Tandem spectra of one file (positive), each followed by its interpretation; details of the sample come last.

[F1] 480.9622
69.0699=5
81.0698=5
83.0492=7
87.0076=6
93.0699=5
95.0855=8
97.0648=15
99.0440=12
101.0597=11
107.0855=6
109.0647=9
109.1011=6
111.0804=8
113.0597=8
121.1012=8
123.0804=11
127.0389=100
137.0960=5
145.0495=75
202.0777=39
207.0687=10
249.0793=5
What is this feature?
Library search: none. No formula scored well. Low-mass fragments fit 145.0495 C6H9O4+, 127.0389 C6H7O3+, 113.0597 C6H9O2+, 111.0804 C7H11O+, 109.1011 C8H13+, 109.0647 C7H9O+, 107.0855 C8H11+, 101.0597 C5H9O2+, 99.0440 C5H7O2+, 97.0648 C6H9O+, 95.0855 C7H11+, 93.0699 C7H9+, 87.0076 C3H3O3+, 83.0492 C5H7O+, 81.0698 C6H9+, 69.0699 C5H9+. Observed at 7.6 min.

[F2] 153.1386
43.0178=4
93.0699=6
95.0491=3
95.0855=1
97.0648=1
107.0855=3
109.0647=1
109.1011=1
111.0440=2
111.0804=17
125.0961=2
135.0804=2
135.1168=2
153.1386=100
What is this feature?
The ion is C9H17N2+. This ion alone may not settle the call. Observed at 12.4 min.

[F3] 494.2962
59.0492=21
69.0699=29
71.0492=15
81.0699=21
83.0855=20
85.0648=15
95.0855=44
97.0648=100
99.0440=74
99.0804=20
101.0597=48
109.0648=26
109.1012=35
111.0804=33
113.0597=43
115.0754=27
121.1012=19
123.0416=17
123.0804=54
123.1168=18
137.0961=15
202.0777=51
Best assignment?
C23H44NO10+; most likely C23H40O10 as [M+NH4]+. No structure assigned. Observed at 13.1 min.
Annotated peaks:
- 115.0754 C6H11O2+
- 113.0597 C6H9O2+
- 111.0804 C7H11O+
- 109.1012 C8H13+
- 109.0648 C7H9O+
- 101.0597 C5H9O2+
- 99.0804 C6H11O+
- 99.0440 C5H7O2+
- 97.0648 C6H9O+
- 95.0855 C7H11+
- 85.0648 C5H9O+
- 83.0855 C6H11+
- 81.0699 C6H9+
- 71.0492 C4H7O+
- 69.0699 C5H9+
- 59.0492 C3H7O+

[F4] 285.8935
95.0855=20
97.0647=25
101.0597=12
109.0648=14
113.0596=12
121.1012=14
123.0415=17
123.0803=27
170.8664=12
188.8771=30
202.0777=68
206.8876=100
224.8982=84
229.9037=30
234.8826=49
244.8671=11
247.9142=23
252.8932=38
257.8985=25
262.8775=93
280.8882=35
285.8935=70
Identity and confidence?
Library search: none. No formula scored well. Mass differences fit CO to 257.8985. Observed at 14.3 min.

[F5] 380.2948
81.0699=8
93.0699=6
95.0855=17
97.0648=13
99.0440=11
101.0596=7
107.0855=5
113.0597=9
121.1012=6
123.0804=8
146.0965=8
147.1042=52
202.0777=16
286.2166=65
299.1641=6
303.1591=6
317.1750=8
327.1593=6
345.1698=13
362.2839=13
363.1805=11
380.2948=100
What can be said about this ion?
Ion formula probably C26H38NO+. Observed at 7.3 min.
Annotated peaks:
- 380.2948 C26H38NO+ precursor
- 362.2839 C26H36N+
- 286.2166 C19H28NO+
- 147.1042 C10H13N+•
- 146.0965 C10H12N+
- 107.0855 C8H11+
- 97.0648 C6H9O+
- 95.0855 C7H11+
- 93.0699 C7H9+
- 81.0699 C6H9+

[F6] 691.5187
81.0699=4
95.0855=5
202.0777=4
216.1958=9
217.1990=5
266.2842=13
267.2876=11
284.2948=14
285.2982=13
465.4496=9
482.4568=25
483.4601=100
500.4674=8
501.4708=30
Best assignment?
Ion formula probably C37H72NO10+. The selected precursor is its M+1 isotope peak. Observed at 12.4 min.

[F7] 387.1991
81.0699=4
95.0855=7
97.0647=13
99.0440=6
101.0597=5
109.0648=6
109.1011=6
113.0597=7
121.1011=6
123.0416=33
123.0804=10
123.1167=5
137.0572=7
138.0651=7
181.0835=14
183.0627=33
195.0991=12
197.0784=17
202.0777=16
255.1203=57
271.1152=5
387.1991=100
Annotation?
C17H32NaO8+; most likely C17H32O8 as [M+Na]+. No structure assigned. Observed at 14.1 min.
Annotated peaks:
- 387.1991 C17H32NaO8+ precursor
- 271.1152 C11H20NaO6+
- 255.1203 C11H20NaO5+
- 197.0784 C8H14NaO4+
- 195.0991 C9H16NaO3+
- 183.0627 C7H12NaO4+
- 181.0835 C8H14NaO3+
- 137.0572 C6H10NaO2+
- 123.0416 C5H8NaO2+
- 113.0597 C6H9O2+
- 109.1011 C8H13+
- 109.0648 C7H9O+
- 101.0597 C5H9O2+
- 99.0440 C5H7O2+
- 97.0647 C6H9O+
- 95.0855 C7H11+
- 81.0699 C6H9+

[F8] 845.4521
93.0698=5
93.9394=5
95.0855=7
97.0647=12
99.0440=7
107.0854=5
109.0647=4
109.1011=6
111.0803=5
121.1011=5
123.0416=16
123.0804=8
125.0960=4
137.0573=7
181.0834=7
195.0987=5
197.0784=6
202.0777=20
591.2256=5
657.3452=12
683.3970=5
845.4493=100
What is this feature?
C40H70NaO17+; most likely C40H70O17 as [M+Na]+. No structure assigned. This ion alone may not settle the call. Observed at 9.6 min.
Annotated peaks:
- 845.4493 C40H70NaO17+ precursor
- 683.3970 C34H60NaO12+
- 657.3452 C31H54NaO13+
- 591.2256 C24H40NaO15+
- 197.0784 C8H14NaO4+
- 195.0987 C9H16NaO3+
- 181.0834 C8H14NaO3+
- 137.0573 C6H10NaO2+
- 125.0960 C8H13O+
- 123.0416 C5H8NaO2+
- 111.0803 C7H11O+
- 109.1011 C8H13+
- 109.0647 C7H9O+
- 107.0854 C8H11+
- 99.0440 C5H7O2+
- 97.0647 C6H9O+
- 95.0855 C7H11+
- 93.0698 C7H9+

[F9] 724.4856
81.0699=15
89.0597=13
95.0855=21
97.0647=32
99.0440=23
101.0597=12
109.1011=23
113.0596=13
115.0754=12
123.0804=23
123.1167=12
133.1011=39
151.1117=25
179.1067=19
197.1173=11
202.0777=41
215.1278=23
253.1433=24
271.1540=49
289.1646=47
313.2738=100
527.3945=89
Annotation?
A weak lead: MGDG 27:1;O3, C36H66O13, [M+NH4]+. Observed at 10.5 min.
Annotated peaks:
- 527.3945 C30H55O7+
- 313.2738 C19H37O3+
- 289.1646 C14H25O6+
- 271.1540 C14H23O5+
- 253.1433 C14H21O4+
- 215.1278 C11H19O4+
- 197.1173 C11H17O3+
- 179.1067 C11H15O2+
- 151.1117 C10H15O+
- 133.1011 C10H13+
- 115.0754 C6H11O2+
- 113.0596 C6H9O2+
- 109.1011 C8H13+
- 101.0597 C5H9O2+
- 99.0440 C5H7O2+
- 97.0647 C6H9O+
- 95.0855 C7H11+
- 89.0597 C4H9O2+
- 81.0699 C6H9+

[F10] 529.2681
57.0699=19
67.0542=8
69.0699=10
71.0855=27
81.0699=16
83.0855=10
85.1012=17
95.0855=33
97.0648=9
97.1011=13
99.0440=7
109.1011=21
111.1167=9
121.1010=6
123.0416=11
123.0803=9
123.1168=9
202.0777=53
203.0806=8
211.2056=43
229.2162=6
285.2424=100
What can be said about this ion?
A weak lead: SQMG 14:0, C23H44O11S, [M+H]+. Observed at 9.1 min.
Annotated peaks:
- 285.2424 C17H33O3+
- 229.2162 C14H29O2+
- 211.2056 C14H27O+
- 111.1167 C8H15+
- 109.1011 C8H13+
- 99.0440 C5H7O2+
- 97.1011 C7H13+
- 97.0648 C6H9O+
- 95.0855 C7H11+
- 85.1012 C6H13+
- 83.0855 C6H11+
- 81.0699 C6H9+
- 71.0855 C5H11+
- 69.0699 C5H9+
- 67.0542 C5H7+
- 57.0699 C4H9+

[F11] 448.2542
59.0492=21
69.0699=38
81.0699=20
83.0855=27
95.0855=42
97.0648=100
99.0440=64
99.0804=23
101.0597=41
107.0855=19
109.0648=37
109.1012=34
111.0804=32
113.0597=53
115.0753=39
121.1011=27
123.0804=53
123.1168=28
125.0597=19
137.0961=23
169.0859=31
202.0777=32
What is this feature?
Ion formula probably C21H38NO9+. This ion alone may not settle the call. Observed at 12.4 min.
Annotated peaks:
- 169.0859 C9H13O3+
- 125.0597 C7H9O2+
- 115.0753 C6H11O2+
- 113.0597 C6H9O2+
- 111.0804 C7H11O+
- 109.1012 C8H13+
- 109.0648 C7H9O+
- 107.0855 C8H11+
- 101.0597 C5H9O2+
- 99.0804 C6H11O+
- 99.0440 C5H7O2+
- 97.0648 C6H9O+
- 95.0855 C7H11+
- 83.0855 C6H11+
- 81.0699 C6H9+
- 69.0699 C5H9+
- 59.0492 C3H7O+

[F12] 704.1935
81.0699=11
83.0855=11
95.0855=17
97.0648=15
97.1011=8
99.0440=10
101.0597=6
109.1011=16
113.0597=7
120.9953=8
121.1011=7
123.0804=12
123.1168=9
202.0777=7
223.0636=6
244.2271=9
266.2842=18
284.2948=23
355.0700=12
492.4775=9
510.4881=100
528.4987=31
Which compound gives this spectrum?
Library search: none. No formula scored well. Low-mass fragments fit 113.0597 C6H9O2+, 109.1011 C8H13+, 101.0597 C5H9O2+, 99.0440 C5H7O2+, 97.1011 C7H13+, 97.0648 C6H9O+, 95.0855 C7H11+, 83.0855 C6H11+, 81.0699 C6H9+. Observed at 11.3 min.

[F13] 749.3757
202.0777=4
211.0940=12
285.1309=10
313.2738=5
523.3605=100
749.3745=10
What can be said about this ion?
A weak lead: SQDG 25:1;O2, C34H62O14S, [M+Na]+. This ion alone may not settle the call. Observed at 10.5 min.
Annotated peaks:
- 749.3745 C34H62NaO14S+ precursor
- 523.3605 C28H52NaO7+
- 313.2738 C19H37O3+
- 211.0940 C9H16NaO4+

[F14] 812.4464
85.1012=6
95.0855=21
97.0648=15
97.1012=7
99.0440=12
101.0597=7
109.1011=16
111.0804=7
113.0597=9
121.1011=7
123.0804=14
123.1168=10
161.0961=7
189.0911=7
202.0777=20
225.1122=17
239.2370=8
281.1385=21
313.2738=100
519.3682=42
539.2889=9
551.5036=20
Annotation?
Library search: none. No formula scored well. Low-mass fragments fit 113.0597 C6H9O2+, 111.0804 C7H11O+, 109.1011 C8H13+, 101.0597 C5H9O2+, 99.0440 C5H7O2+, 97.1012 C7H13+, 97.0648 C6H9O+, 95.0855 C7H11+, 85.1012 C6H13+. Observed at 11.0 min.

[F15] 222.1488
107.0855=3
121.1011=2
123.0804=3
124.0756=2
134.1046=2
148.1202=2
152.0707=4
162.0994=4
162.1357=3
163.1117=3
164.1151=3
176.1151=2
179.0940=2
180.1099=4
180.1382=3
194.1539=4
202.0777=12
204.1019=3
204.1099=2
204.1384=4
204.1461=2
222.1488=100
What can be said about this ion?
The ion is C13H20NO2+. This ion alone may not settle the call. Observed at 8.3 min.
Annotated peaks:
- 222.1488 C13H20NO2+ precursor
- 204.1384 C13H18NO+
- 194.1539 C12H20NO+
- 180.1382 C11H18NO+
- 179.0940 C10H13NO2+•
- 163.1117 C11H15O+
- 152.0707 C8H10NO2+
- 124.0756 C7H10NO+
- 107.0855 C8H11+

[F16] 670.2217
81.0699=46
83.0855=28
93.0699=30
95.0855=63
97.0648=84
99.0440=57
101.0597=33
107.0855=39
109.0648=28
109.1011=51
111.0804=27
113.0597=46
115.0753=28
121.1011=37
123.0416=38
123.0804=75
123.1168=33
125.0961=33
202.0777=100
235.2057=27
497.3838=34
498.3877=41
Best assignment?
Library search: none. No formula scored well. Low-mass fragments fit 125.0961 C8H13O+, 115.0753 C6H11O2+, 113.0597 C6H9O2+, 111.0804 C7H11O+, 109.1011 C8H13+, 109.0648 C7H9O+, 107.0855 C8H11+, 101.0597 C5H9O2+, 99.0440 C5H7O2+, 97.0648 C6H9O+, 95.0855 C7H11+, 93.0699 C7H9+, 83.0855 C6H11+, 81.0699 C6H9+. Observed at 10.0 min.

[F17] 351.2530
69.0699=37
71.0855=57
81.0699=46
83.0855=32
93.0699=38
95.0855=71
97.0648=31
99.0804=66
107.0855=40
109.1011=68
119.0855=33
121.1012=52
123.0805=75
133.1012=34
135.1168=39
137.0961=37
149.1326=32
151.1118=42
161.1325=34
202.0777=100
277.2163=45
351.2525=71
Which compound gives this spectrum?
The ion is C21H35O4+. Observed at 9.6 min.
Ranked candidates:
- 0.06 CCC1OC(=O)C(C)C(O)C(C)C(O)C(C)CC(C)C(=O)C(C)=CC1C as [M+H-H2O]+
- 0.04 CCC1OC(=O)C(C)=CC(C)C(O)C(C)CC(C)C(=O)C(C)=CC1C as [M+H]+
- 0.90 not listed
Annotated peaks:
- 351.2525 C21H35O4+ precursor
- 277.2163 C18H29O2+
- 161.1325 C12H17+
- 151.1118 C10H15O+
- 149.1326 C11H17+
- 135.1168 C10H15+
- 133.1012 C10H13+
- 119.0855 C9H11+
- 109.1011 C8H13+
- 107.0855 C8H11+
- 99.0804 C6H11O+
- 97.0648 C6H9O+
- 95.0855 C7H11+
- 93.0699 C7H9+
- 83.0855 C6H11+
- 81.0699 C6H9+
- 71.0855 C5H11+
- 69.0699 C5H9+

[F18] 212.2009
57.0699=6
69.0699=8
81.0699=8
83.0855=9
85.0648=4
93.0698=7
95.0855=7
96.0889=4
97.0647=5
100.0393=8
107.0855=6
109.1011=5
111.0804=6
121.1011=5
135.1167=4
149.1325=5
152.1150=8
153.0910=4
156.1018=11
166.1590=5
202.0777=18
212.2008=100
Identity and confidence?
C13H26NO+; most likely C13H25NO as [M+H]+. No structure assigned. Observed at 8.7 min.
Annotated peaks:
- 212.2008 C13H26NO+ precursor
- 166.1590 C11H20N+
- 149.1325 C11H17+
- 135.1167 C10H15+
- 111.0804 C7H11O+
- 109.1011 C8H13+
- 107.0855 C8H11+
- 97.0647 C6H9O+
- 95.0855 C7H11+
- 93.0698 C7H9+
- 85.0648 C5H9O+
- 83.0855 C6H11+
- 81.0699 C6H9+
- 69.0699 C5H9+
- 57.0699 C4H9+

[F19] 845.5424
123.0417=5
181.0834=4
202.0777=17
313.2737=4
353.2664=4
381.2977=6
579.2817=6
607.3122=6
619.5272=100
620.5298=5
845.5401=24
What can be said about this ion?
Probably SQDG 34:0, C43H82O12S, as [M+Na]+. This ion alone may not settle the call. Observed at 14.2 min.
Annotated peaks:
- 845.5401 C43H82NaO12S+ precursor
- 619.5272 C37H72NaO5+
- 607.3122 C27H52NaO11S+
- 381.2977 C21H42NaO4+
- 353.2664 C19H38NaO4+
- 313.2737 C19H37O3+
- 181.0834 C8H14NaO3+
- 123.0417 C5H8NaO2+

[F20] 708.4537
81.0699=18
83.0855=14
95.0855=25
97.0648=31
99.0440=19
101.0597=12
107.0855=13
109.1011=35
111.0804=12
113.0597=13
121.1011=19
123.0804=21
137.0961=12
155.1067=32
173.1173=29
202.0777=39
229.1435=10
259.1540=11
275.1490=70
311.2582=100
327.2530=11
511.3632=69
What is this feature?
C35H66NO13+; most likely C35H62O13 as [M+NH4]+. No structure assigned. Observed at 10.0 min.
Annotated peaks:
- 511.3632 C29H51O7+
- 327.2530 C19H35O4+
- 311.2582 C19H35O3+
- 275.1490 C13H23O6+
- 259.1540 C13H23O5+
- 229.1435 C12H21O4+
- 173.1173 C9H17O3+
- 155.1067 C9H15O2+
- 113.0597 C6H9O2+
- 111.0804 C7H11O+
- 109.1011 C8H13+
- 107.0855 C8H11+
- 101.0597 C5H9O2+
- 99.0440 C5H7O2+
- 97.0648 C6H9O+
- 95.0855 C7H11+
- 83.0855 C6H11+
- 81.0699 C6H9+

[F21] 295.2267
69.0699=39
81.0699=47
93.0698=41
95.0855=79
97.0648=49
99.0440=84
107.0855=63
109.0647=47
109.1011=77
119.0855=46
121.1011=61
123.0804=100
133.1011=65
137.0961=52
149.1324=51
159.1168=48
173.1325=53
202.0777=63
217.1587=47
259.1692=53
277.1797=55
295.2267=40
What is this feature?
C18H31O3+; most likely C18H30O3 as [M+H]+. No structure assigned. Observed at 7.8 min.
Annotated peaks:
- 295.2267 C18H31O3+ precursor
- 217.1587 C15H21O+
- 159.1168 C12H15+
- 149.1324 C11H17+
- 133.1011 C10H13+
- 119.0855 C9H11+
- 109.1011 C8H13+
- 109.0647 C7H9O+
- 107.0855 C8H11+
- 99.0440 C5H7O2+
- 97.0648 C6H9O+
- 95.0855 C7H11+
- 93.0698 C7H9+
- 81.0699 C6H9+
- 69.0699 C5H9+

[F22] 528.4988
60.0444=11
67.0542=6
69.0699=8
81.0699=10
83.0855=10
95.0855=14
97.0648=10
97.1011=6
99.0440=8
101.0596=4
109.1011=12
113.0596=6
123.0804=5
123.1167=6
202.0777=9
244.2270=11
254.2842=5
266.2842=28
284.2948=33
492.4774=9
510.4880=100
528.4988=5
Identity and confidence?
C32H66NO4+; most likely C32H65NO4 as [M+H]+. No structure assigned. Observed at 12.0 min.
Annotated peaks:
- 528.4988 C32H66NO4+ precursor
- 510.4880 C32H64NO3+
- 492.4774 C32H62NO2+
- 284.2948 C18H38NO+
- 266.2842 C18H36N+
- 254.2842 C17H36N+
- 244.2270 C14H30NO2+
- 113.0596 C6H9O2+
- 109.1011 C8H13+
- 101.0596 C5H9O2+
- 99.0440 C5H7O2+
- 97.1011 C7H13+
- 97.0648 C6H9O+
- 95.0855 C7H11+
- 83.0855 C6H11+
- 81.0699 C6H9+
- 69.0699 C5H9+
- 67.0542 C5H7+
- 60.0444 C2H6NO+

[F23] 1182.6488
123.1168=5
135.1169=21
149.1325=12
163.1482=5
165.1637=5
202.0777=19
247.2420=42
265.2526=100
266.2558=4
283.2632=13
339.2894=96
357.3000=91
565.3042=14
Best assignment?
A weak lead: SQMG 18:1, C27H50O11S, [2M+NH4]+. This ion alone may not settle the call. Observed at 10.1 min.
Annotated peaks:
- 357.3000 C21H41O4+
- 339.2894 C21H39O3+
- 283.2632 C18H35O2+
- 265.2526 C18H33O+
- 247.2420 C18H31+
- 165.1637 C12H21+
- 163.1482 C12H19+
- 149.1325 C11H17+
- 135.1169 C10H15+

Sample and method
Source given for the study: environmental samples
Extract: PPL solid-phase extraction
Material: algae extract 45% in marine DOM
Method: laboratory 19
Dataset: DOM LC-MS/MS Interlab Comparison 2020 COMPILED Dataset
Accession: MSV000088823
